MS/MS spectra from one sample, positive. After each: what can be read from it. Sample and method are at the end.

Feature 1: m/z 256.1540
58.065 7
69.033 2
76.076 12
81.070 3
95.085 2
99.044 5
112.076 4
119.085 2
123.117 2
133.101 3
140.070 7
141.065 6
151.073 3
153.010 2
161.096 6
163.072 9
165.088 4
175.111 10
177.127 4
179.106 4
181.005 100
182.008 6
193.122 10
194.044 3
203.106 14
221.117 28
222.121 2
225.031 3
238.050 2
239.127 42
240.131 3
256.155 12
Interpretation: Best ion formula, uncertain: C13H22NO4+. (p = 0.57). Retention 195 s.
Peak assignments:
  256.155: C13H22NO4+ precursor
  239.127: C13H19O4+ (loss of NH3)
  221.117: C13H17O3+ (loss of H2O + NH3)
  203.106: C13H15O2+ (loss of 2 H2O + NH3)
  193.122: C12H17O2+ (loss of CH5NO2)
  175.111: C12H15O+ (loss of CH7NO3)
  161.096: C11H13O+ (loss of C2H9NO3)
  140.070: C7H10NO2+
  112.076: C6H10NO+
  99.044: C5H7O2+
  76.076: C3H10NO+
  58.065: C3H8N+

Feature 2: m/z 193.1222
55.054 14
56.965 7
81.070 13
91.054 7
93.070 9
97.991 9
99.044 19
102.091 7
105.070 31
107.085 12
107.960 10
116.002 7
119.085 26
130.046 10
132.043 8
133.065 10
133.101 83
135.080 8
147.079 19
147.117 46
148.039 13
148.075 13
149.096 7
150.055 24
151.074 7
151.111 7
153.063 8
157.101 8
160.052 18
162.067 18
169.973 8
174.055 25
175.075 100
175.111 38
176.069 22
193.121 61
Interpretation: Ion formula C12H17O2+; adduct and structure open. (p = 1.00). Retention 195 s.
Peak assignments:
  193.121: C12H17O2+ precursor
  175.111: C12H15O+ (loss of H2O)
  157.101: C12H13+ (loss of 2 H2O)
  151.111: C10H15O+ (loss of C2H2O)
  151.074: C9H11O2+ (loss of C3H6)
  149.096: C10H13O+ (loss of C2H4O)
  147.117: C11H15+ (loss of CH2O2)
  147.079: C10H11O+ (loss of C2H6O)
  135.080: C9H11O+ (loss of C3H6O)
  133.101: C10H13+ (loss of C2H4O2)
  133.065: C9H9O+ (loss of C3H8O)
  119.085: C9H11+ (loss of C3H6O2)
  107.085: C8H11+ (loss of C4H6O2)
  105.070: C8H9+ (loss of C4H8O2)
  99.044: C5H7O2+ (loss of C7H10)
  93.070: C7H9+
  91.054: C7H7+
  81.070: C6H9+
  55.054: C4H7+

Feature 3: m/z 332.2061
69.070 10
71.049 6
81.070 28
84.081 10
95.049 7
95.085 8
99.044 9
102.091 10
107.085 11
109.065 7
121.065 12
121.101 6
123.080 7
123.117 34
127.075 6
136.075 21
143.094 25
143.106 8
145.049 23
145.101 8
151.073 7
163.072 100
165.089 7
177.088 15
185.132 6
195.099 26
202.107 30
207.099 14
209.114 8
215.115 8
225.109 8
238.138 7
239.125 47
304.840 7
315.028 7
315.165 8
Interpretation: Best ion formula, uncertain: C16H30NO6+. This scan alone may not settle the call. (p = 0.83). Retention 196 s.
Peak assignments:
  202.107: C9H16NO4+
  185.132: C14H17+
  145.049: C6H9O4+
  143.106: C8H15O2+
  127.075: C7H11O2+
  123.117: C9H15+
  123.080: C8H11O+
  121.065: C8H9O+
  109.065: C7H9O+
  107.085: C8H11+
  99.044: C5H7O2+
  95.085: C7H11+
  95.049: C6H7O+
  81.070: C6H9+
  71.049: C4H7O+
  69.070: C5H9+

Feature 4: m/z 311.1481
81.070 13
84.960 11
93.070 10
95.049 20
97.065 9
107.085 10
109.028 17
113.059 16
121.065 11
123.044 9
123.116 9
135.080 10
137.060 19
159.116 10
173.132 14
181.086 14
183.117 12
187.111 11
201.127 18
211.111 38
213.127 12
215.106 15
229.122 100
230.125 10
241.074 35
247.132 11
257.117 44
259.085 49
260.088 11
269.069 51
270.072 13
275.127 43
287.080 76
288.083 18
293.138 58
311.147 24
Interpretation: Likely formula C16H22O6 ([M+H]+, ion C16H23O6+). (p = 0.72). Retention 196 s.
Peak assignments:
  311.147: C16H23O6+ precursor
  293.138: C16H21O5+ (loss of H2O)
  275.127: C16H19O4+ (loss of 2 H2O)
  257.117: C16H17O3+ (loss of 3 H2O)
  247.132: C15H19O3+ (loss of CH2O2 + H2O)
  229.122: C15H17O2+ (loss of CH6O4)
  215.106: C14H15O2+ (loss of C2H8O4)
  213.127: C15H17O+ (loss of CH6O5)
  211.111: C15H15O+
  201.127: C14H17O+
  187.111: C13H15O+
  183.117: C14H15+
  181.086: C10H13O3+
  173.132: C13H17+
  159.116: C12H15+
  137.060: C8H9O2+
  135.080: C9H11O+
  123.116: C9H15+
  123.044: C7H7O2+
  121.065: C8H9O+
  113.059: C6H9O2+
  109.028: C6H5O2+
  107.085: C8H11+
  97.065: C6H9O+
  95.049: C6H7O+
  93.070: C7H9+
  81.070: C6H9+

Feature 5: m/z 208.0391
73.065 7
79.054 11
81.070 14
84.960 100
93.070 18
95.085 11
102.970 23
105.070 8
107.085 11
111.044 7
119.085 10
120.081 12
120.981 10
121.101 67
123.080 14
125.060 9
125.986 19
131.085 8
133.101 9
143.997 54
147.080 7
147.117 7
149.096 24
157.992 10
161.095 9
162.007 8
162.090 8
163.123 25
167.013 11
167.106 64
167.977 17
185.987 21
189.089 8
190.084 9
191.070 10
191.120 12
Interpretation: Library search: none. No confident formula. By mass alone: 73.065 C4H9O+. Retention 196 s.

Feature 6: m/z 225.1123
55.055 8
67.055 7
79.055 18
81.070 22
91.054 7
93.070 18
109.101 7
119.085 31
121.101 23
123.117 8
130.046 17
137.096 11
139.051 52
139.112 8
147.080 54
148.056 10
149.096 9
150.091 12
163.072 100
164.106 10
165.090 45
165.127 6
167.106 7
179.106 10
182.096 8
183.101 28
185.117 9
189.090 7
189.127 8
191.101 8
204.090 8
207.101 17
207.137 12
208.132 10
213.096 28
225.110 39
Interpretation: Ion formula C12H17O4+; adduct and structure open. This scan alone may not settle the call. (p = 0.97). Retention 197 s.
Peak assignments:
  225.110: C12H17O4+ precursor
  207.101: C12H15O3+ (loss of H2O)
  189.090: C12H13O2+ (loss of 2 H2O)
  183.101: C10H15O3+ (loss of C2H2O)
  179.106: C11H15O2+ (loss of CH2O2)
  167.106: C10H15O2+ (loss of C2H2O2)
  165.090: C10H13O2+ (loss of C2H4O2)
  149.096: C10H13O+ (loss of C2H4O3)
  147.080: C10H11O+ (loss of C2H6O3)
  139.112: C9H15O+ (loss of C3H2O3)
  137.096: C9H13O+ (loss of C3H4O3)
  123.117: C9H15+
  119.085: C9H11+
  109.101: C8H13+
  93.070: C7H9+
  91.054: C7H7+
  81.070: C6H9+
  79.055: C6H7+
  67.055: C5H7+

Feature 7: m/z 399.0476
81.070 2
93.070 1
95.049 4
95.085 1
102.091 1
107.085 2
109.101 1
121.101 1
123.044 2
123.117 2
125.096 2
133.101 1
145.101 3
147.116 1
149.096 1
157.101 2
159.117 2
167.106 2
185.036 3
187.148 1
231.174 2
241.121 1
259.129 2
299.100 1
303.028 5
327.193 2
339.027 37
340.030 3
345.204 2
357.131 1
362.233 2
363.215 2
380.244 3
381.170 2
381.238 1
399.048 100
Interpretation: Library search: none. No confident formula. Losses from the precursor: C2H4O2 to 339.027. By mass alone: 167.106 C10H15O2+, 159.117 C12H15+, 145.101 C11H13+, 107.085 C8H11+, 95.049 C6H7O+, 81.070 C6H9+. Retention 197 s.

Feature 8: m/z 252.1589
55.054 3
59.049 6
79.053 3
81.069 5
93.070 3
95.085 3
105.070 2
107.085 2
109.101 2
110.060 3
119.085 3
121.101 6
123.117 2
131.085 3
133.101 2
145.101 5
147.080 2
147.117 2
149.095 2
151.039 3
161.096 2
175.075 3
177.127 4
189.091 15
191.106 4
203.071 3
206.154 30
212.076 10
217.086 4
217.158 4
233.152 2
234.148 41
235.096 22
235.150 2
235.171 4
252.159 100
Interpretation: Likely formula C14H21NO3 ([M+H]+, ion C14H22NO3+). (p = 0.84). Retention 197 s.
Candidates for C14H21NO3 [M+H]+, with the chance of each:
  O=C1C(O)C2CCC34CCCCC3C2N1CC4O: 0.05
  CC(O)C1N=C2C(OC1=O)C1CCC2(C)C1(C)C: 0.04
  CCN1C(=O)C2C3CC4C(OC1(C(C)C)C42)C3O: 0.04
  something else: 0.87
Peak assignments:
  252.159: C14H22NO3+ precursor
  234.148: C14H20NO2+ (loss of H2O)
  206.154: C13H20NO+ (loss of CH2O2)
  191.106: C12H15O2+ (loss of C2H7NO)
  189.091: C12H13O2+ (loss of C2H9NO)
  177.127: C12H17O+ (loss of C2H5NO2)
  175.075: C11H11O2+ (loss of C3H11NO)
  161.096: C11H13O+ (loss of C3H9NO2)
  151.039: C8H7O3+
  149.095: C10H13O+
  147.117: C11H15+
  147.080: C10H11O+
  145.101: C11H13+
  133.101: C10H13+
  131.085: C10H11+
  123.117: C9H15+
  119.085: C9H11+
  110.060: C6H8NO+
  109.101: C8H13+
  107.085: C8H11+
  105.070: C8H9+
  95.085: C7H11+
  93.070: C7H9+
  81.069: C6H9+
  79.053: C6H7+
  59.049: C3H7O+
  55.054: C4H7+

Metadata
Source: Alternaria
Instrument: Q Exactive
Preparation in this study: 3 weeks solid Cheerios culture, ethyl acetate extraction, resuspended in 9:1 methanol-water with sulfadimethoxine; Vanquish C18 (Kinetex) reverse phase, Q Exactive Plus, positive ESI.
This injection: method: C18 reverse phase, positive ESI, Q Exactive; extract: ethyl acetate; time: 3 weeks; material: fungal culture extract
Project: Chemical and Genetic Fungal Diversity
